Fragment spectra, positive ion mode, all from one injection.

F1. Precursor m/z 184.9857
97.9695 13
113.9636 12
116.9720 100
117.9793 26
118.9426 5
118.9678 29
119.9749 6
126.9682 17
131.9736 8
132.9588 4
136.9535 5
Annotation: Reads as inorganic or metal-containing ion. (p = 0.80). Elutes at 735 s.

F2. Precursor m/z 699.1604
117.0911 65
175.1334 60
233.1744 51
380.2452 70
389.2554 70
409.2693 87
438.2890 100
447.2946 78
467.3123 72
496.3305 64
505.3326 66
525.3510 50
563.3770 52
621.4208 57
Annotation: Unknown. Elutes at 716 s.

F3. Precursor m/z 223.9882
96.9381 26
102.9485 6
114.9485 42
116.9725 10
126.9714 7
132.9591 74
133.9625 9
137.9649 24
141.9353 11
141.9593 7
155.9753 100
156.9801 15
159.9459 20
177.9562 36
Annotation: Reads as inorganic or metal-containing ion. (p = 0.80). Elutes at 728 s.

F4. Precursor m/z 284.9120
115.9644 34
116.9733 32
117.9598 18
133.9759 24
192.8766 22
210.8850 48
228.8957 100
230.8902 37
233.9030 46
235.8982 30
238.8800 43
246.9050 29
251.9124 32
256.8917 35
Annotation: Reads as inorganic or metal-containing ion. (p = 0.80). Elutes at 695 s.

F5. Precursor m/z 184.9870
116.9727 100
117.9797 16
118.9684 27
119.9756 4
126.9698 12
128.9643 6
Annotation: Reads as inorganic or metal-containing ion. (p = 0.80). Elutes at 704 s.

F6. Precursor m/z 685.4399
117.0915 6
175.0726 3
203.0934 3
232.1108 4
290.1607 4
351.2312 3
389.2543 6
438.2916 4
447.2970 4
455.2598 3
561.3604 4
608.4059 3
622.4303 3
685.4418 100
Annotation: Likely formula C42H63O4P ([M+Na]+, ion C42H63NaO4P+). This ion alone may not settle the call. (p = 0.78). Elutes at 682 s.
Assigned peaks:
m/z 447.2970 C25H45NaO3P+
m/z 685.4418 C42H63NaO4P+ precursor

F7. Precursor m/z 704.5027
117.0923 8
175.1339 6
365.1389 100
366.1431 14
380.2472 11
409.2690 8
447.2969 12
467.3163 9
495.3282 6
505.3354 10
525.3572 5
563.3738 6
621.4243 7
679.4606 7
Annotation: Formula candidates: C41H71NO6P+ (88% of fragment height). Elutes at 704 s.

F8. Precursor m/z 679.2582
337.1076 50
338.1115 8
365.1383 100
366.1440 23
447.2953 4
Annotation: No annotation. Elutes at 685 s.

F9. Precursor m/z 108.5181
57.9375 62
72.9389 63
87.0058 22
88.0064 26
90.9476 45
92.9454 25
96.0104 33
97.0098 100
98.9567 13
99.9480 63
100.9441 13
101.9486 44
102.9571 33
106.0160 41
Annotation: Reads as inorganic or metal-containing ion. A better scan would help confirm this. (p = 0.78). Elutes at 734 s.

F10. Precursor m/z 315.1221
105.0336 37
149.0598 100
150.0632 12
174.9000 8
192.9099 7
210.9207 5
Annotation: Tentatively Diethylene glycol dibenzoate, O=C(OCCOCCOC(=O)c1ccccc1)c1ccccc1 (C18H18O5, [M+H]+). A better scan would help confirm this. (p = 0.57). Elutes at 745 s.
Assigned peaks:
m/z 105.0336 C7H5O+
m/z 149.0598 C9H9O2+
Structure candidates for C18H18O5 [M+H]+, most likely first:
Diethylene glycol dibenzoate, O=C(OCCOCCOC(=O)c1ccccc1)c1ccccc1 57%
none of these 43%

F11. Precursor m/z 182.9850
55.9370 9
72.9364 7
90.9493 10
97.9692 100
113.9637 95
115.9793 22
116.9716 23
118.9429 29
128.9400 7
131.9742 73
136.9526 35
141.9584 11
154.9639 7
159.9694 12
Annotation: Reads as inorganic or metal-containing ion. (p = 0.80). Elutes at 747 s.

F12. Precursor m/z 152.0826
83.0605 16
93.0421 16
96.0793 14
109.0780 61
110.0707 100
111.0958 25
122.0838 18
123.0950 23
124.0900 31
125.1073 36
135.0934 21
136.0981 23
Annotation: Likely formula C7H9N3O ([M+H]+, ion C7H10N3O+). Elutes at 727 s.

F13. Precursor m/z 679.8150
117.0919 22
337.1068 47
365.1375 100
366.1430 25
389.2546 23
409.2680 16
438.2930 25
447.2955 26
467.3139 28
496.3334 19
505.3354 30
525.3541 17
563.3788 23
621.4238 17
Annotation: No annotation. Elutes at 701 s.

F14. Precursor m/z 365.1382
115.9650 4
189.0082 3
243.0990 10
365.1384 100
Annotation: Ion formula probably C20H22NaO5+. A better scan would help confirm this. (p = 0.86). Elutes at 687 s.
Assigned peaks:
m/z 243.0990 C13H16NaO3+
m/z 365.1384 C20H22NaO5+ precursor
Structure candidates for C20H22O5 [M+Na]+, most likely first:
3-(3-benzoyloxypropoxy)propyl benzoate, O=C(OCCCOCCCOC(=O)c1ccccc1)c1ccccc1 5%
Di(propylene glycol) dibenzoate, CC(COCC(C)OC(=O)c1ccccc1)OC(=O)c1ccccc1 3%
2-(2-benzoyloxypropoxy)propyl benzoate, CC(COC(=O)c1ccccc1)OCC(C)OC(=O)c1ccccc1 3%
none of these 89%

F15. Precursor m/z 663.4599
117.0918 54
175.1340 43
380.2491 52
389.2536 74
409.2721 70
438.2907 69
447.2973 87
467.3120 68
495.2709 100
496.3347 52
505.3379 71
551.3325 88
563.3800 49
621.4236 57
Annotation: Ion formula C42H64O4P+; adduct and structure open. A better scan would help confirm this. Elutes at 681 s.

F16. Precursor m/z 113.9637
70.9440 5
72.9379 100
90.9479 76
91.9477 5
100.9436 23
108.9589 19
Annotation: Reads as inorganic or metal-containing ion. (p = 0.80). Elutes at 744 s.

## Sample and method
Organism: Homo sapiens
Instrument: maXis
Preparation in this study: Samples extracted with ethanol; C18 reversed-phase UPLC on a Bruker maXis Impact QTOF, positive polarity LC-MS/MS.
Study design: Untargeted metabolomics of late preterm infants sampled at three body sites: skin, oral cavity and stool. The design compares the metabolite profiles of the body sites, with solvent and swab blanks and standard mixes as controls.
Material: feces
Method: C18 RP-UPLC maXis Impact positive mode
Clinical group: healthy late preterm infant
